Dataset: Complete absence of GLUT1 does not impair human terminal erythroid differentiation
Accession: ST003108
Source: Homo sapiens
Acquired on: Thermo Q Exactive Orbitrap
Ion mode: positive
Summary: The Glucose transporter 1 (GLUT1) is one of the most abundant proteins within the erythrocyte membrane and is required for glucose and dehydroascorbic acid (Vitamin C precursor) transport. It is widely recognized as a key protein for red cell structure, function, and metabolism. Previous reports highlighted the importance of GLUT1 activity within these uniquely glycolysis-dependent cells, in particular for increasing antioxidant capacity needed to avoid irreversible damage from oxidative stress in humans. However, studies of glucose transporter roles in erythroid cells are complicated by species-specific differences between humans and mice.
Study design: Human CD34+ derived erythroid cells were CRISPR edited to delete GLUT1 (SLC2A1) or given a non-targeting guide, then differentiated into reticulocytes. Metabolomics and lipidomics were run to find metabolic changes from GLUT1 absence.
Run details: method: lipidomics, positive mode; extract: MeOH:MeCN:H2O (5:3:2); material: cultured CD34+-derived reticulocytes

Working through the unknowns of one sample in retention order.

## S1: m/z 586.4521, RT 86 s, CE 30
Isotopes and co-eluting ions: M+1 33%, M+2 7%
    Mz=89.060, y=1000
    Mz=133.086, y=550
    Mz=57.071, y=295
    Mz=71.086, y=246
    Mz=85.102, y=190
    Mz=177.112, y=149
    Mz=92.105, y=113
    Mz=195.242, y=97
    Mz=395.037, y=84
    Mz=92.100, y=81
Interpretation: Tentatively CCCCCCCCCCCOCCOCCOCCOCCOCCOCCOCCOCCOCCO or a related isomer (C29H60O10, [M+NH4]+). Class: Organooxygen compounds. (p = 0.52).
Chance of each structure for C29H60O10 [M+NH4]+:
- 0.52 CCCCCCCCCCCOCCOCCOCCOCCOCCOCCOCCOCCOCCO
- 0.48 other
Assigned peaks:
- 57.071: C4H9+
- 71.086: C5H11+
- 85.102: C6H13+
- 89.060: C4H9O2+
- 133.086: C6H13O3+
- 177.112: C8H17O4+

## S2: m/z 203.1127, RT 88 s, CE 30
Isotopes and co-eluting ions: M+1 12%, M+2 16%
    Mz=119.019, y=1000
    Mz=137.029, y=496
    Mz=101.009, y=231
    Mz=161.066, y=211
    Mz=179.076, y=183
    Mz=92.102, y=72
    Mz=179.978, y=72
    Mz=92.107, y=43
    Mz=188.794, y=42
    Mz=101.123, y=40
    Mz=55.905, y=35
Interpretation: Reads as magnesium adduct ion (MgC8H19O4+). (p = 0.80)

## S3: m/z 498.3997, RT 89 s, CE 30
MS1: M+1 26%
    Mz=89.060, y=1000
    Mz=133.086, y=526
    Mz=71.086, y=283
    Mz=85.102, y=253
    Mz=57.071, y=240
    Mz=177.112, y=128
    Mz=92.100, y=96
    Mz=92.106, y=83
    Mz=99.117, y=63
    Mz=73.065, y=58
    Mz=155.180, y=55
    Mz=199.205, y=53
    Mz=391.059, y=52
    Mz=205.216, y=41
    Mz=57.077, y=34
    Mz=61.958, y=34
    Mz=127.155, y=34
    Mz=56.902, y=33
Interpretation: Tentatively CCCCCCCCCCCOCCOCCOCCOCCOCCOCCOCCO or a related isomer (C25H52O8, [M+NH4]+). Class: Organooxygen compounds. (p = 0.51).
Chance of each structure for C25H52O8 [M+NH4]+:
- 0.30 CCCCCCCCCCOCC(C)OCCOCCOCCOCCOCCOCCO
- 0.12 CCCCCCCCCCCOCCOCCOCCOCCOCCOCCOCCO
- 0.58 other
Assigned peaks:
- 57.071: C4H9+
- 71.086: C5H11+
- 73.065: C4H9O+
- 85.102: C6H13+
- 89.060: C4H9O2+
- 99.117: C7H15+
- 133.086: C6H13O3+
- 155.180: C11H23+
- 177.112: C8H17O4+
- 199.205: C13H27O+

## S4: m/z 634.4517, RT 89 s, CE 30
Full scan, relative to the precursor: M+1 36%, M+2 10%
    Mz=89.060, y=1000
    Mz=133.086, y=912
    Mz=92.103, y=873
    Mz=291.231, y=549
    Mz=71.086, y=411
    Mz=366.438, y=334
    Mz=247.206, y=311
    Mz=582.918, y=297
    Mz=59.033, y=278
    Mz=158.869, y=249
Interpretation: Tentatively Nonoxynol-9, CCCCCCCCCc1ccc(OCCOCCOCCOCCOCCOCCOCCOCCOCCO)cc1 (C33H60O10, [M+NH4]+). Class: Phenol ethers. (p = 0.66).
Chance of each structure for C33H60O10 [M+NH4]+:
- 0.66 Nonoxynol-9, CCCCCCCCCc1ccc(OCCOCCOCCOCCOCCOCCOCCOCCOCCO)cc1
- 0.34 other
Assigned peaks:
- 71.086: C5H11+
- 89.060: C4H9O2+
- 133.086: C6H13O3+
- 247.206: C17H27O+

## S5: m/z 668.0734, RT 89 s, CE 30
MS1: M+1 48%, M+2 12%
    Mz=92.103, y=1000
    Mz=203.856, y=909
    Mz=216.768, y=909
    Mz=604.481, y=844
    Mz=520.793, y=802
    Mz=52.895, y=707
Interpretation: Reads as inorganic or metal-containing ion. (p = 0.65)

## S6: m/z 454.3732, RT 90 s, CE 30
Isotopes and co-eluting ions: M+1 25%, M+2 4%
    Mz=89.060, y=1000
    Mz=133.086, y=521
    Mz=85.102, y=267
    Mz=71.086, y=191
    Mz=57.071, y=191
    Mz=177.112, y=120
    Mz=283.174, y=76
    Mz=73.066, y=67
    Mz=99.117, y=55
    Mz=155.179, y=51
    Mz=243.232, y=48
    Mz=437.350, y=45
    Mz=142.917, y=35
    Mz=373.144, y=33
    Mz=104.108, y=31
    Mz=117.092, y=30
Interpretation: Tentatively CCCCCCCCCCCOCCOCCOCCOCCOCCOCCO or a related isomer (C23H48O7, [M+NH4]+). Class: Organooxygen compounds. (p = 0.67).
Chance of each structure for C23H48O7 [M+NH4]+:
- 0.67 CCCCCCCCCCCOCCOCCOCCOCCOCCOCCO
- 0.33 other
Assigned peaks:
- 57.071: C4H9+
- 71.086: C5H11+
- 73.066: C4H9O+
- 85.102: C6H13+
- 89.060: C4H9O2+
- 99.117: C7H15+
- 133.086: C6H13O3+
- 155.179: C11H23+
- 177.112: C8H17O4+
- 243.232: C15H31O2+
- 437.350: C23H49O7+

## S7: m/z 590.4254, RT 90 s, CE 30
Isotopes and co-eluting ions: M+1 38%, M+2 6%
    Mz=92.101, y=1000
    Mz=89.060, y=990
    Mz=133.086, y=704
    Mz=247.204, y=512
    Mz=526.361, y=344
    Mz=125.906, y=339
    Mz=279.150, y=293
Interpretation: Ion formula probably C31H60NO9+.

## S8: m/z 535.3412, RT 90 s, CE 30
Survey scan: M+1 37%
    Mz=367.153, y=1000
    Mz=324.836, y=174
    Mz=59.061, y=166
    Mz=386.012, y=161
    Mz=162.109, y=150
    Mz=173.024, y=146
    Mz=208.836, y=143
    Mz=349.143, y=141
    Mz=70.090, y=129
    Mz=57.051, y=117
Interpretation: Ion formula probably C34H47O5+.

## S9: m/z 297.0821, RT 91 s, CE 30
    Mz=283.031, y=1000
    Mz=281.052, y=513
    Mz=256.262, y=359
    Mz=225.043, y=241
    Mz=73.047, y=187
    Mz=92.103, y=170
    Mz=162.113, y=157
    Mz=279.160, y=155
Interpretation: Reads as metal adduct ion. A better scan would help confirm this. (p = 0.75)

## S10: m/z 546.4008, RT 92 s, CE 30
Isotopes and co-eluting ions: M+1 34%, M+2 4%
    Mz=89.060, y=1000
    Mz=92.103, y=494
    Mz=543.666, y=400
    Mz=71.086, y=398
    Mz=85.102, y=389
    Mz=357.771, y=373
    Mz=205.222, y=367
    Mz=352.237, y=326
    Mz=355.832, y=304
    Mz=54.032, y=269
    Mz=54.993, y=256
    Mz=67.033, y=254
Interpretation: Composition C29H56NO8+; not identified further. A better scan would help confirm this. Much of the strong signal is not assigned to this ion.

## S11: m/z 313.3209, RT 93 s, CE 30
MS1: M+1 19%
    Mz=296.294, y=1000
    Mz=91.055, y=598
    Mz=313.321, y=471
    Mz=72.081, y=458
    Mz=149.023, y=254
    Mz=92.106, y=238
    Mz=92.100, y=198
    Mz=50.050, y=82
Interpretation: Ion C19H41N2O+, likely [M+H]+ of C19H40N2O; structure open.

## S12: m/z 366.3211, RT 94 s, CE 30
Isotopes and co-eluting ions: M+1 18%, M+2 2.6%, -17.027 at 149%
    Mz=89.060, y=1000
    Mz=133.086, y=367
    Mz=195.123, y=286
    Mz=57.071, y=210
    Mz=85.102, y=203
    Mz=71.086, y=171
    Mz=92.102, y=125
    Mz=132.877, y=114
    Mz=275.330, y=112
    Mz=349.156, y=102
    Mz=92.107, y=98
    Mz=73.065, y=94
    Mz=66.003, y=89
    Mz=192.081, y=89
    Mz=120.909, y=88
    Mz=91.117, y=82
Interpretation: Tentatively 2-[2-[2-(2-undecoxyethoxy)ethoxy]ethoxy]ethanol, CCCCCCCCCCCOCCOCCOCCOCCO or a related isomer (C19H40O5, [M+NH4]+). Class: Organooxygen compounds. (p = 0.65).
Chance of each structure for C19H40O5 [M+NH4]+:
- 0.65 2-[2-[2-(2-undecoxyethoxy)ethoxy]ethoxy]ethanol, CCCCCCCCCCCOCCOCCOCCOCCO
- 0.35 other
Assigned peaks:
- 57.071: C4H9+
- 71.086: C5H11+
- 73.065: C4H9O+
- 85.102: C6H13+
- 195.123: C8H19O5+

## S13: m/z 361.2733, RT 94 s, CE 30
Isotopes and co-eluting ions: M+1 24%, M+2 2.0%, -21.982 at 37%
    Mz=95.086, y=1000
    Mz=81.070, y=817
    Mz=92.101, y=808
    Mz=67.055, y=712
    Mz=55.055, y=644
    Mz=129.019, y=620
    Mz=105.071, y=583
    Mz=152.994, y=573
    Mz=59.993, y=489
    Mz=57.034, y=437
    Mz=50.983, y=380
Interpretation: Tentatively Drostanolone propionate, CCC(=O)OC1CCC2C3CCC4CC(=O)C(C)CC4(C)C3CCC12C (C23H36O3, [M+H]+). Class: Steroids and steroid derivatives. (p = 0.53).
Chance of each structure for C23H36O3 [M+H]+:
- 0.53 Drostanolone propionate, CCC(=O)OC1CCC2C3CCC4CC(=O)C(C)CC4(C)C3CCC12C
- 0.47 other
Assigned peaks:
- 55.055: C4H7+
- 57.034: C3H5O+
- 67.055: C5H7+
- 81.070: C6H9+
- 95.086: C7H11+
- 105.071: C8H9+

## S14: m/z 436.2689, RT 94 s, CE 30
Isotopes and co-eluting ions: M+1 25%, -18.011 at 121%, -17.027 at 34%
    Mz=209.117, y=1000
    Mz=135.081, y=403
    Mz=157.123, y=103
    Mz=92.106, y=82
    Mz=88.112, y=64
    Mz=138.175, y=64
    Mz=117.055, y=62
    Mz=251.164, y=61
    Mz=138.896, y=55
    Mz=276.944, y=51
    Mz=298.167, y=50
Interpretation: [M+NH4]+ of C24H34O6, probably CC(C)OCC(O)COc1ccc(C(C)(C)c2ccc(OCC(O)CO)cc2)cc1. Class: Benzene and substituted derivatives. (p = 0.77).
Chance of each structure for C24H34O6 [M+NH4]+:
- 0.77 CC(C)OCC(O)COc1ccc(C(C)(C)c2ccc(OCC(O)CO)cc2)cc1
- 0.23 other
Assigned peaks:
- 117.055: C5H9O3+
- 135.081: C9H11O+
- 157.123: C9H17O2+
- 209.117: C12H17O3+
- 251.164: C15H23O3+ (piece *C(C)(C)c1ccc(OCC(O)COC(C)C)cc1)
- 298.167: C15H24NO5+

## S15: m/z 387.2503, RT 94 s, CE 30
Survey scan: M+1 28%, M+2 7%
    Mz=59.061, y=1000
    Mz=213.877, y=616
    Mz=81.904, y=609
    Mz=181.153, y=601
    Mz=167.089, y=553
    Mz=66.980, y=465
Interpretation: Composition C19H40KO5+; not identified further. This ion alone may not settle the call. Much of the strong signal is not assigned to this ion.

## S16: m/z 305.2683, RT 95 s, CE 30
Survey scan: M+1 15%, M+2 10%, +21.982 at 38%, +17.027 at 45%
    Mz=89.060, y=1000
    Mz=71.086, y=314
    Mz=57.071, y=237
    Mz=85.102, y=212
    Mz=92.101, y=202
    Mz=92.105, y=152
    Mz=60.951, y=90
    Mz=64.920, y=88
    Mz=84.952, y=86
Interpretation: Tentatively 2-[2-(2-undecoxyethoxy)ethoxy]ethanol, CCCCCCCCCCCOCCOCCOCCO or a related isomer (C17H36O4, [M+H]+). Class: Organooxygen compounds. (p = 0.56).
Chance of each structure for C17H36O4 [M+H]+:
- 0.56 2-[2-(2-undecoxyethoxy)ethoxy]ethanol, CCCCCCCCCCCOCCOCCOCCO
- 0.44 other
Assigned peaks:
- 57.071: C4H9+
- 71.086: C5H11+
- 85.102: C6H13+

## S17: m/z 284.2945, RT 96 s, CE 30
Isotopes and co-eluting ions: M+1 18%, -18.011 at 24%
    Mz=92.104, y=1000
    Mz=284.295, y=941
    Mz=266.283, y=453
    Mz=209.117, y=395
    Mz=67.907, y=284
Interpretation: Composition C18H38NO+; not identified further. May be an in-source fragment.

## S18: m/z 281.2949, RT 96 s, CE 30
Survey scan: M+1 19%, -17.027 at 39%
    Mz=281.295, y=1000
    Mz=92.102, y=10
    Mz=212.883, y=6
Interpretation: Composition C18H37N2+; not identified further. This ion alone may not settle the call.

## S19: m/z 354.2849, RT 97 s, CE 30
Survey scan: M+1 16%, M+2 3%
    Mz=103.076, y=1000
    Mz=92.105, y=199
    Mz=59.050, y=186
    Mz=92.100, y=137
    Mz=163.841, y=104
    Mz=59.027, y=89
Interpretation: Ion C17H40NO6+, likely [M+NH4]+ of C17H36O6; structure open. Class: Organooxygen compounds. A better scan would help confirm this. (p = 0.88).
Chance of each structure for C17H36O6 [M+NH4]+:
- 0.38 CCCCOCCOCCOCOCCOCCOCCCC
- 0.62 other
Assigned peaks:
- 59.050: C3H7O+
- 103.076: C5H11O2+

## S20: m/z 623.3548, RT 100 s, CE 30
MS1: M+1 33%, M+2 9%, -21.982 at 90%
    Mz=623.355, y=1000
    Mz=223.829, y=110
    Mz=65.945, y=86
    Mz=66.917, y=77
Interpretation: Ion formula probably C35H52NaO8+. This ion alone may not settle the call.

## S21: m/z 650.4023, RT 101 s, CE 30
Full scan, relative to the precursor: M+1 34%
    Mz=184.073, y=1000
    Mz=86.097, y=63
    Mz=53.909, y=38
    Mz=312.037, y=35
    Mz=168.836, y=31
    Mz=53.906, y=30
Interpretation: Probably PC 24:2;O2, C32H61NO10P, as [M]+. (p = 0.74).
Assigned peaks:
- 86.097: C5H12N+
- 184.073: C5H15NO4P+

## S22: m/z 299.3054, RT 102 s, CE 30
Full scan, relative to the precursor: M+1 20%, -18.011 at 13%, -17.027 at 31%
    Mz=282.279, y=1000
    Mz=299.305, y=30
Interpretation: Tentatively N-(4-aminobutyl)tetradecanamide, CCCCCCCCCCCCCC(=O)NCCCCN or a related isomer (C18H38N2O, [M+H]+). (p = 0.66).
Chance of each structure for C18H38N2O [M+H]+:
- 0.13 N-(2-aminoethyl)hexadecanamide, CCCCCCCCCCCCCCCC(=O)NCCN
- 0.03 N-(4-aminobutyl)tetradecanamide, CCCCCCCCCCCCCC(=O)NCCCCN
- 0.84 other
Assigned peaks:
- 282.279: C18H36NO+
- 299.305: C18H39N2O+ (precursor)
